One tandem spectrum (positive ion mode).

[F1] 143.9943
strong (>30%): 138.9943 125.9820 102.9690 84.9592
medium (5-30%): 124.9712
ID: Reads as inorganic or metal-containing ion. (p = 0.80). Retention 1.9 min.

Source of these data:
Species: Homo sapiens
Mass spectrometer: maXis
Material: facial skin swab
Method: C18 reverse phase, ESI positive, maXis
Extract: ethanol-water 1:1
Clinical group: healthy
Data set: Shiseido skin samples
Accession: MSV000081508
